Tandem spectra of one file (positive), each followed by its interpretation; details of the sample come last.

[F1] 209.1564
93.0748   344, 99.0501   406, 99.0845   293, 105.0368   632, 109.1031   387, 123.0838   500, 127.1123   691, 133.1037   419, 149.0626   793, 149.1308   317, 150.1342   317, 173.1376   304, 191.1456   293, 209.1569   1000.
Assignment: Best ion formula, uncertain: C13H21O2+. Much of the strong signal is not assigned to this ion. Eluted at 2.9 min.

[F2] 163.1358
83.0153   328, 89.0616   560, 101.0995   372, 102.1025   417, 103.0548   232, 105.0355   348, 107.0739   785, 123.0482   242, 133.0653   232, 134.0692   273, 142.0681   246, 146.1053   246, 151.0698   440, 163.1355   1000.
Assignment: Composition C8H19O3+; not identified further. This scan alone may not settle the call. Much of the strong signal is not assigned to this ion. Eluted at 2.9 min.

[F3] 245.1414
97.1031   152 (C7H13+ loss of C5H8O5), 107.0872   61 (C8H11+ loss of C4H10O5), 109.1060   38, 125.0606   43 (C7H9O2+ loss of C5H12O3), 125.0994   161, 153.0958   45, 171.1040   184 (C9H15O3+ loss of C3H6O2), 189.1140   259 (C9H17O4+ loss of C3H4O), 191.1104   44 (C12H15O2+ loss of 3 H2O), 209.1556   44, 227.1320   210 (C12H19O4+ loss of H2O), 227.1660   44, 228.1286   42, 245.1413   1000 (precursor).
Assignment: Composition C12H21O5+; not identified further. Eluted at 2.9 min.

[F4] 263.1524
97.1036   249 (C7H13+ loss of C5H10O6), 98.1064   112, 109.1038   126 (C8H13+ loss of C4H10O6), 125.0995   520, 171.1039   546 (C9H15O3+ loss of C3H8O3), 189.1156   550 (C9H17O4+ loss of C3H6O2), 190.0670   169, 205.0865   161, 209.1540   192, 227.1312   940 (C12H19O4+ loss of 2 H2O), 227.1683   279, 228.1346   179, 245.1423   1000 (C12H21O5+ loss of H2O), 246.1426   111.
Assignment: Tentatively the lipid MG 9:1;O2 (C12H22O6, [M+H]+). Eluted at 3.0 min.

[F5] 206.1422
97.1037   101 (C7H13+ loss of C2H7NO4), 107.0862   34, 111.0826   36, 125.0989   224, 126.0995   54, 143.1080   40, 145.0679   91, 171.1047   379 (C9H15O3+ loss of H2O + NH3), 173.0636   171, 175.0409   34, 189.1154   1000 (C9H17O4+ loss of NH3), 190.0670   106, 190.1192   103, 191.0694   51.
Assignment: Likely Azelaic acid, O=C(O)CCCCCCCC(=O)O (C9H16O4, [M+NH4]+). Class: Fatty Acyls. This scan alone may not settle the call. Eluted at 3.1 min.
Chance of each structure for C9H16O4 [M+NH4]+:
  Azelaic acid, O=C(O)CCCCCCCC(=O)O (0.77)
  other (0.23)

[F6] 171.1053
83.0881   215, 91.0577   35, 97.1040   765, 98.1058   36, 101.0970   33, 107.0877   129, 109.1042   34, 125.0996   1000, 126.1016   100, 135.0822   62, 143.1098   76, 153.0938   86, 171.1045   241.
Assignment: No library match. No confident formula. Neutral losses: CH2O2 to 125.0996, C2H2O3 to 97.1040. By mass alone: 107.0877 C8H11+. Eluted at 3.1 min.

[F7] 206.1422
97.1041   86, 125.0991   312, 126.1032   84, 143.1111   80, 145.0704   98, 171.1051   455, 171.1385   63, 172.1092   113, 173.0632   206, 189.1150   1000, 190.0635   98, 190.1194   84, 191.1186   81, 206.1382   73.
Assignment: Composition C9H20NO4+; not identified further. This scan alone may not settle the call. Eluted at 3.1 min.

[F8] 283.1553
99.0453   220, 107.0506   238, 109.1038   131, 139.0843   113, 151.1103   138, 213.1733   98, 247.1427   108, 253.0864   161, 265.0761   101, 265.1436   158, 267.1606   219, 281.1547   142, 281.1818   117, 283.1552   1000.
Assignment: Best ion formula, uncertain: C15H23O5+. Eluted at 3.1 min.

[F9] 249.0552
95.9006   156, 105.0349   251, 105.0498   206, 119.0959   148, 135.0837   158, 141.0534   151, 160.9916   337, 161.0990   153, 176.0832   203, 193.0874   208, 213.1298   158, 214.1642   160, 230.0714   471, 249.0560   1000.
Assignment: Best ion formula, uncertain: C11H14KO4+. Another ion of the same compound would help confirm this. Much of the strong signal is not assigned to this ion. Eluted at 3.2 min.

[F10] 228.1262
105.0358   243 (C7H5O+ benzoyl), 106.0389   34, 149.0624   1000 (C9H9O2+ (piece *CCOC(=O)c1ccccc1)), 150.0648   85, 209.1554   32, 211.0990   530 (C11H15O4+ loss of NH3), 212.1021   63.
Assignment: Likely 2-(2-Hydroxyethoxy)ethyl benzoate, O=C(OCCOCCO)c1ccccc1 (C11H14O4, [M+NH4]+). Eluted at 3.3 min.
Chance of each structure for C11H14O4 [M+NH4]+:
  2-(2-Hydroxyethoxy)ethyl benzoate, O=C(OCCOCCO)c1ccccc1 (0.80)
  other (0.20)

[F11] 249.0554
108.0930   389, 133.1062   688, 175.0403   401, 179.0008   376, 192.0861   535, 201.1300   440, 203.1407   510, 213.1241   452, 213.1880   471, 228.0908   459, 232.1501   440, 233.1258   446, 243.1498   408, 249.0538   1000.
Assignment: Best ion formula, uncertain: C11H14KO4+. Another ion of the same compound would help confirm this. Much of the strong signal is not assigned to this ion. Eluted at 3.3 min.

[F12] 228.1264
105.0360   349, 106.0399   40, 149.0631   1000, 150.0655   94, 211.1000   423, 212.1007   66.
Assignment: Composition C11H18NO4+; not identified further. This scan alone may not settle the call. Much of the strong signal is not assigned to this ion. Eluted at 3.3 min.

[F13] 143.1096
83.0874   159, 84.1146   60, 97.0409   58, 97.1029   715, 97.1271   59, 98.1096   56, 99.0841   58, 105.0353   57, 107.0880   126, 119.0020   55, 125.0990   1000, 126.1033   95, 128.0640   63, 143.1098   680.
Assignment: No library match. No confident formula. Neutral losses: H2O to 125.0990, 2 H2O to 107.0880, CH2O2 to 97.1029, C2H4O2 to 83.0874. By mass alone: 97.1029 C7H13+, 83.0874 C6H11+. Eluted at 3.3 min.

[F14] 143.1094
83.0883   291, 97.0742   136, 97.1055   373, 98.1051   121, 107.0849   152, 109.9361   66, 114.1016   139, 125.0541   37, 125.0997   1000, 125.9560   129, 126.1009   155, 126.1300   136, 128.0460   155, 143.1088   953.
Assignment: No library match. No confident formula. Neutral losses: H2O to 125.0997, C2H4O2 to 83.0883. Eluted at 3.4 min.

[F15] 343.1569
86.1019   93, 93.0720   121 (C7H9+), 97.0690   87, 105.0351   300 (C7H5O+), 127.0800   89, 132.1038   194, 163.0784   1000 (C10H11O2+ loss of C10H12O3), 164.0829   167, 181.0521   164 (C9H9O4+ loss of C11H14O), 193.1207   128, 305.1750   92, 309.1705   155, 327.1849   100, 343.1551   101 (precursor).
Assignment: [M+H]+ of C20H22O5; probably Di(propylene glycol) dibenzoate, CC(COCC(C)OC(=O)c1ccccc1)OC(=O)c1ccccc1 or a near isomer. Eluted at 3.4 min.
Chance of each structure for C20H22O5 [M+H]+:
  Di(propylene glycol) dibenzoate, CC(COCC(C)OC(=O)c1ccccc1)OC(=O)c1ccccc1 (0.43)
  3-(3-benzoyloxypropoxy)propyl benzoate, O=C(OCCCOCCCOC(=O)c1ccccc1)c1ccccc1 (0.07)
  2-(2-benzoyloxypropoxy)propyl benzoate, CC(COC(=O)c1ccccc1)OCC(C)OC(=O)c1ccccc1 (0.07)
  other (0.43)

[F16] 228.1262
105.0354   178 (C7H5O+ benzoyl), 106.0392   37, 107.0860   37, 123.0829   35, 127.0784   48, 149.0623   1000 (C9H9O2+ (piece *CCOC(=O)c1ccccc1)), 150.0669   61, 151.1148   37, 153.0942   41, 163.1132   56, 171.1052   39, 209.1554   64, 211.0997   344 (C11H15O4+ loss of NH3), 212.1029   81.
Assignment: Likely 2-(2-Hydroxyethoxy)ethyl benzoate, O=C(OCCOCCO)c1ccccc1 (C11H14O4, [M+NH4]+). Class: Benzene and substituted derivatives. Eluted at 3.4 min.
Chance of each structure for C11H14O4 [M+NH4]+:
  2-(2-Hydroxyethoxy)ethyl benzoate, O=C(OCCOCCO)c1ccccc1 (0.73)
  other (0.27)

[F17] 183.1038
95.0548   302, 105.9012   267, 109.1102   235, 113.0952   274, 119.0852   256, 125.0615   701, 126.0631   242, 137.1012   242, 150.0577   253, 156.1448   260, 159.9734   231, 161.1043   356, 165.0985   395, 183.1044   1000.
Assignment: Best ion formula, uncertain: C10H15O3+. Much of the strong signal is not assigned to this ion. Eluted at 3.4 min.

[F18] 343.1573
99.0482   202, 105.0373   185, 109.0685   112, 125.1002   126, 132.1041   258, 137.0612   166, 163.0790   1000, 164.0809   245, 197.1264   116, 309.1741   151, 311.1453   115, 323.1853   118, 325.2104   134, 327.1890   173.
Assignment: Best ion formula, uncertain: C20H23O5+. This scan alone may not settle the call. Much of the strong signal is not assigned to this ion. Eluted at 3.4 min.

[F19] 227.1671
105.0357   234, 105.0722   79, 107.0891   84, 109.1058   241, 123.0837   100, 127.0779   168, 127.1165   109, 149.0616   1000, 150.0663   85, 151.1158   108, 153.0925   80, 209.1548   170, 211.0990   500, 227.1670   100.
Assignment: Best ion formula, uncertain: C13H23O3+. This scan alone may not settle the call. Much of the strong signal is not assigned to this ion. Eluted at 3.4 min.

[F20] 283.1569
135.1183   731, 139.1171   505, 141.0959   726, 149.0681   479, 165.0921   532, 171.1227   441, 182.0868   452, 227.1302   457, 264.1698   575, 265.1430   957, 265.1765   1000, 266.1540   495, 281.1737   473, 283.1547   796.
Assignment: Best ion formula, uncertain: C15H23O5+. This scan alone may not settle the call. Much of the strong signal is not assigned to this ion. Eluted at 3.5 min.

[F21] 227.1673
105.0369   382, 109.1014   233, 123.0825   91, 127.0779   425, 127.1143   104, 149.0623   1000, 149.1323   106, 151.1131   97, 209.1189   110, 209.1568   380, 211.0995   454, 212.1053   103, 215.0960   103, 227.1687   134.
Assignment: C13H23O3+; most likely C13H22O3 as [M+H]+. No structure assigned. Much of the strong signal is not assigned to this ion. Eluted at 3.5 min.

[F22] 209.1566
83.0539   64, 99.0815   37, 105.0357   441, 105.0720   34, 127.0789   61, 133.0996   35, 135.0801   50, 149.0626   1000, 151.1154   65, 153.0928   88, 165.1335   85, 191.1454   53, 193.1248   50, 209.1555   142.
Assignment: Composition C13H21O2+; not identified further. This scan alone may not settle the call. Much of the strong signal is not assigned to this ion. Eluted at 3.5 min.

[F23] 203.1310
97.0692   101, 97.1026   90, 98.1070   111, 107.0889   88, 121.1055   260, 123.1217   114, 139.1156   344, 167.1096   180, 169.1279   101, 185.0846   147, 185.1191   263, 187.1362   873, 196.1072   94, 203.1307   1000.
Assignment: Composition C10H19O4+; not identified further. This scan alone may not settle the call. Much of the strong signal is not assigned to this ion. Eluted at 3.5 min.

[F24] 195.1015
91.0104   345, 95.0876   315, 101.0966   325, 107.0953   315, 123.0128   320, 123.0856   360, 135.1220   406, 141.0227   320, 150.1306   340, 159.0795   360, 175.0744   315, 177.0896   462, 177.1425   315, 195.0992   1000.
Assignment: Composition C9H16NaO3+; not identified further. Another ion of the same compound would help confirm this. Much of the strong signal is not assigned to this ion. Eluted at 3.5 min.

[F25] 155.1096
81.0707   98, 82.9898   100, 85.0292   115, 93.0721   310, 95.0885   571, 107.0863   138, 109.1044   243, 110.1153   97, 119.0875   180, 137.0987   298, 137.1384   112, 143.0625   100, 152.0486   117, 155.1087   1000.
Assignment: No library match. No confident formula. Neutral losses: H2O to 137.0987, 2 H2O to 119.0875, CH2O2 to 109.1044, C2H4O2 to 95.0885. By mass alone: 137.0987 C9H13O+, 93.0721 C7H9+. Eluted at 3.6 min.

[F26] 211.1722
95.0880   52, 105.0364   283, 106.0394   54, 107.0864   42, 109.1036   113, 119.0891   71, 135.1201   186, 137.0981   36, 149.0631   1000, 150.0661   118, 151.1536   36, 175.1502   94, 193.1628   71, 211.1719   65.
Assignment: Composition C13H23O2+; not identified further. This scan alone may not settle the call. Much of the strong signal is not assigned to this ion. Eluted at 3.6 min.

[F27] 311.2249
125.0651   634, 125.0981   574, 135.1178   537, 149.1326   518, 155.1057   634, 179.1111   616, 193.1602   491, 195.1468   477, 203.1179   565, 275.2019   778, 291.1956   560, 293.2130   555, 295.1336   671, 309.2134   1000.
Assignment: Best ion formula, uncertain: C18H31O4+. This scan alone may not settle the call. Eluted at 3.6 min.

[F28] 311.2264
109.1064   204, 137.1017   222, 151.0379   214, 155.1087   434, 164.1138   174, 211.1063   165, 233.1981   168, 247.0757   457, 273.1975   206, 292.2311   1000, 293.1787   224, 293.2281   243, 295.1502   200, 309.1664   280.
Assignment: Best ion formula, uncertain: C18H31O4+. This scan alone may not settle the call. Eluted at 3.6 min.

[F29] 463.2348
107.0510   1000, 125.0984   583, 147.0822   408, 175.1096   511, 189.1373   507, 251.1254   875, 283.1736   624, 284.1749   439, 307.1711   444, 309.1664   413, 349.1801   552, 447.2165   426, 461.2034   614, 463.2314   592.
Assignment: Composition C25H35O8+; not identified further. This scan alone may not settle the call. Eluted at 3.6 min.

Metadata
Organism or sample type: Homo sapiens
Instrument: maXis
Study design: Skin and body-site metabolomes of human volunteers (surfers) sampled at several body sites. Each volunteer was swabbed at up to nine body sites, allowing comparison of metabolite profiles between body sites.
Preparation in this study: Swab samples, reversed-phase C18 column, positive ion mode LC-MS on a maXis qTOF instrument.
Sample: material: swab, mouth; method: C18 column, positive mode, maXis
Title: Surferbiome Morocco
